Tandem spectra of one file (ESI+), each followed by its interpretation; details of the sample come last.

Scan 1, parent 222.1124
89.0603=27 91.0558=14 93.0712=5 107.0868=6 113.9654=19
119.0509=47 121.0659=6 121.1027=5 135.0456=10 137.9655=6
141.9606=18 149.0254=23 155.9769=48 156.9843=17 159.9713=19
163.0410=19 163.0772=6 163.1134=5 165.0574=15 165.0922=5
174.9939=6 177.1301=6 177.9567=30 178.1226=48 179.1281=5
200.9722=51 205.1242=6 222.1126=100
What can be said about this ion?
Mass differences fit CO2 to 178.1226, C5H7NO3 to 93.0712. Ion formula probably C12H16NO3+. Some main peaks are unassigned, so the spectrum may be mixed. Elutes at 211 s.

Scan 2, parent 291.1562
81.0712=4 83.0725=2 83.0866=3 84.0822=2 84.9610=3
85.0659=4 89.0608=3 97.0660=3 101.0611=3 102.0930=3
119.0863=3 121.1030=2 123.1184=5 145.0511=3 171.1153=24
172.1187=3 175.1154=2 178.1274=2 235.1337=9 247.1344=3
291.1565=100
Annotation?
Ion formula probably C15H24NaO4+. Elutes at 212 s.
Structure candidates for C15H24O4 [M+Na]+, most likely first: C=C(CCOC(C)=O)C1CCC(C)(OC(C)=O)C1C (in silico), p=0.13; other, p=0.87

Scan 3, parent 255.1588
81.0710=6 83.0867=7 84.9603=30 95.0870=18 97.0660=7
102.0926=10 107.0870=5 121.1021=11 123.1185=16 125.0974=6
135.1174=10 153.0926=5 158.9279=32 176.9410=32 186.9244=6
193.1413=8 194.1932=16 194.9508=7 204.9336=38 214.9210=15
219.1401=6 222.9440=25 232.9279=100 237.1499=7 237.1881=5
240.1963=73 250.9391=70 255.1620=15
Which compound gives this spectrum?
Composition C14H23O4+; not identified further. A better scan would help confirm this. Some main peaks are unassigned, so the spectrum may be mixed. Elutes at 213 s.

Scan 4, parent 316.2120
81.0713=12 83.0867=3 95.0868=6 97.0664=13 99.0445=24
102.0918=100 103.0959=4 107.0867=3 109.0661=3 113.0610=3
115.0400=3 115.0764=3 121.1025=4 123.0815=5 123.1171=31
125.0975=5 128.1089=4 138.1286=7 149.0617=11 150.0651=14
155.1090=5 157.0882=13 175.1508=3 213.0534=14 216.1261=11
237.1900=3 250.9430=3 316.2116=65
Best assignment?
Ion formula probably C16H30NO5+. Elutes at 213 s.

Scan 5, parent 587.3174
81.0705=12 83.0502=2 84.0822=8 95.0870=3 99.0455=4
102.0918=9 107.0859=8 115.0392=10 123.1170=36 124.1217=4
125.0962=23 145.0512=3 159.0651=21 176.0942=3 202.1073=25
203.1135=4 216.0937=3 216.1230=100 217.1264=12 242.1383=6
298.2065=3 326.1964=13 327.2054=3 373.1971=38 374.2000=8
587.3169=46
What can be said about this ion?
By mass alone: 115.0392 C5H7O3+, 107.0859 C8H11+, 102.0918 C5H12NO+, 81.0705 C6H9+. Formula: undetermined. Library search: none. Elutes at 214 s.

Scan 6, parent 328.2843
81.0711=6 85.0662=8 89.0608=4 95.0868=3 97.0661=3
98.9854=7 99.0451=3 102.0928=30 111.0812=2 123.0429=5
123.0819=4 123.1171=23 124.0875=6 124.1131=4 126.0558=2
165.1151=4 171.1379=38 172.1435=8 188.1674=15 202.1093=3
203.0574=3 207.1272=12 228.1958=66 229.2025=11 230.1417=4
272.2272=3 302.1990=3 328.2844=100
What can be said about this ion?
By mass alone: 124.1131 C8H14N+, 89.0608 C4H9O2+. Formula: undetermined. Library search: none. Elutes at 214 s.

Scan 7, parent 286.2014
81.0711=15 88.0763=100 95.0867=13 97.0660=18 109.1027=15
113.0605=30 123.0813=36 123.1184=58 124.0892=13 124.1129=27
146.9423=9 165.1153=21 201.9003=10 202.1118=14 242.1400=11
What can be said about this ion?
Ion formula probably C15H28NO4+. Elutes at 214 s.

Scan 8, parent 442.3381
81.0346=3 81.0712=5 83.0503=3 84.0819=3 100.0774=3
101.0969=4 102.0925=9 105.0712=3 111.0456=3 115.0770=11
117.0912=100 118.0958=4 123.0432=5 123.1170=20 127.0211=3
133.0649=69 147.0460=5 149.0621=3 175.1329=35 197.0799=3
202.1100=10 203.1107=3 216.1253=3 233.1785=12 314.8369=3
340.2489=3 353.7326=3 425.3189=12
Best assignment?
[M+NH4]+ of C21H44O8, probably PPG (7), CC(O)COC(C)COC(C)COC(C)COC(C)COC(C)COC(C)CO. Elutes at 215 s.
Structure candidates for C21H44O8 [M+NH4]+, most likely first: PPG (7), CC(O)COC(C)COC(C)COC(C)COC(C)COC(C)COC(C)CO, p=0.74; other, p=0.26

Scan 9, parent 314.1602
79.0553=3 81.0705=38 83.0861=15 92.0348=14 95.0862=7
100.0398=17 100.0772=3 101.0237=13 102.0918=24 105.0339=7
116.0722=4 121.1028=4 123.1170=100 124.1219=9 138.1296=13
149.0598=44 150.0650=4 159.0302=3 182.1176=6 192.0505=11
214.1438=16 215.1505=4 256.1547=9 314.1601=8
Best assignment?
Mass differences fit C6H8O6 to 138.1296. By mass alone: 102.0918 C5H12NO+, 101.0237 C4H5O3+, 100.0398 C4H6NO2+, 83.0861 C6H11+, 81.0705 C6H9+. Tentative formulas, best first: C15H24NO6+, score 0.70. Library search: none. Elutes at 216 s.

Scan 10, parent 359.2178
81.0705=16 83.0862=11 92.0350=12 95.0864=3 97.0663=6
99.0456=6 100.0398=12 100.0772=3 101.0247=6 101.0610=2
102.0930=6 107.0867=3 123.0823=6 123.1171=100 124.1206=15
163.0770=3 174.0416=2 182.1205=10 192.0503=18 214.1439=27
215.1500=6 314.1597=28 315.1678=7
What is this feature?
Mass differences fit C2H7N to 314.1597. C17H31N2O6+; most likely C17H27NO6 as [M+NH4]+. No structure assigned. Elutes at 217 s.

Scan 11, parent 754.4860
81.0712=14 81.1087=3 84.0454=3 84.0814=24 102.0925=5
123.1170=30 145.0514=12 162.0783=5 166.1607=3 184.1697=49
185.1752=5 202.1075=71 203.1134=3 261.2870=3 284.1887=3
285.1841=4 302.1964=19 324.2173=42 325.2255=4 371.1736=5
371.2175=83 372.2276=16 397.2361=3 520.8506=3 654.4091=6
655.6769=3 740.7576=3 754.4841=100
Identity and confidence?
By mass alone: 102.0925 C5H12NO+, 84.0814 C5H10N+. Formula: undetermined. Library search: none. Elutes at 217 s.

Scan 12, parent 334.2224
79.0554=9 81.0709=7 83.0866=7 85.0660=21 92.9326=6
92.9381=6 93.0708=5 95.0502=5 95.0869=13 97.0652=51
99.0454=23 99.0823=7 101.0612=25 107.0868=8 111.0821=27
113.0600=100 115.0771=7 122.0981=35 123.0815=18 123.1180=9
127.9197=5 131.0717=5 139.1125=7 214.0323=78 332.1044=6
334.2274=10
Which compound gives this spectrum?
Ion formula probably C16H32NO6+. A better scan would help confirm this. Elutes at 217 s.

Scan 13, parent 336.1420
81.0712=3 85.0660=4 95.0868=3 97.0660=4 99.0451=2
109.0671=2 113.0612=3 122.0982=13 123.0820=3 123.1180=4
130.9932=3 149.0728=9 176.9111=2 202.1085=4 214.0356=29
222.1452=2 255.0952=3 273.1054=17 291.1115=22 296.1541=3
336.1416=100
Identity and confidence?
By mass alone: 99.0451 C5H7O2+. Formula: undetermined. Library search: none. Elutes at 217 s.

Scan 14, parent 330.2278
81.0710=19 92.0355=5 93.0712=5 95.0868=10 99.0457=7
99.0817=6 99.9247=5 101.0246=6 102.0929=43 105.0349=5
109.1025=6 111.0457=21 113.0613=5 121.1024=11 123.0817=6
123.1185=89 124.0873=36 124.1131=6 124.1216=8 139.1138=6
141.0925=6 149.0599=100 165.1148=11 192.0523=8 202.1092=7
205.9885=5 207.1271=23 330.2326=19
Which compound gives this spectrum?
Composition C17H32NO5+; not identified further. A better scan would help confirm this. Elutes at 218 s.

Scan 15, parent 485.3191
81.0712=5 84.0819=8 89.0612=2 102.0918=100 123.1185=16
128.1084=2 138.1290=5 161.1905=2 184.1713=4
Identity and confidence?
By mass alone: 138.1290 C9H16N+, 102.0918 C5H12NO+, 84.0819 C5H10N+. Formula: undetermined. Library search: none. Elutes at 218 s.

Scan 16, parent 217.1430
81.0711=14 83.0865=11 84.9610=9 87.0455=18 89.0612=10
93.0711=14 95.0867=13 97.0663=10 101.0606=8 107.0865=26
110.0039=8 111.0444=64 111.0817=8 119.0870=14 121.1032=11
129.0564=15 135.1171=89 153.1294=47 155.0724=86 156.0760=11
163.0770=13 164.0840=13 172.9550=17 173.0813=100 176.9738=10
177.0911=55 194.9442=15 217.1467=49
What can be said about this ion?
C11H21O4+; most likely C11H20O4 as [M+H]+. No structure assigned. A better scan would help confirm this. Elutes at 219 s.
Structure candidates for C11H20O4 [M+H]+, most likely first: Undecanedioic acid, O=C(O)CCCCCCCCCC(=O)O, p=0.25; other, p=0.75

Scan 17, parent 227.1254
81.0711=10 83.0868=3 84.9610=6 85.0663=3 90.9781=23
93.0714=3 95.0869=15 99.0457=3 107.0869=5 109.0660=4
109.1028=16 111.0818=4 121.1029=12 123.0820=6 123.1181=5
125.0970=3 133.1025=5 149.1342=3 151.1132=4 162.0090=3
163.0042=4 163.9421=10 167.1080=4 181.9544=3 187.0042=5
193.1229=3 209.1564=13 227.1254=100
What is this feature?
Ion formula probably C10H20NaO4+. A better scan would help confirm this. Elutes at 220 s.

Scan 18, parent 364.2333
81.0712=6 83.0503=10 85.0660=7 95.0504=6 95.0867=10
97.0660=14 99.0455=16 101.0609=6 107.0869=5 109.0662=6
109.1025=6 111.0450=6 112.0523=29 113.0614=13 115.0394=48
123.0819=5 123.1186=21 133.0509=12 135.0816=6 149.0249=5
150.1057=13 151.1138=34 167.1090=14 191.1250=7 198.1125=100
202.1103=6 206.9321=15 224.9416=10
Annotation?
By mass alone: 115.0394 C5H7O3+, 111.0450 C6H7O2+, 101.0609 C5H9O2+, 95.0867 C7H11+, 83.0503 C5H7O+. Formula: undetermined. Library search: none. Elutes at 220 s.

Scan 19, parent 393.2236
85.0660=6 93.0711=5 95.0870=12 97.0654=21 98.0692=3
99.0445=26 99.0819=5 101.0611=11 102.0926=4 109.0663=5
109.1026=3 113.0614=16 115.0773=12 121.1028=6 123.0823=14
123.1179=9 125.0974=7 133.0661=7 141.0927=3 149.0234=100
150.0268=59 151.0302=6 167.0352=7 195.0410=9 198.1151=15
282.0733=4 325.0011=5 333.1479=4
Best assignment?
Ion formula probably C20H34NaO6+. A better scan would help confirm this. Elutes at 221 s.

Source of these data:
Listed for the study as a whole: Homo sapiens, environmental samples
MS platform: Orbitrap (Q-Exactive)
Preparation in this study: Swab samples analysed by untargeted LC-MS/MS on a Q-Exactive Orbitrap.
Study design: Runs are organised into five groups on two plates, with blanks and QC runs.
This injection: material: swab
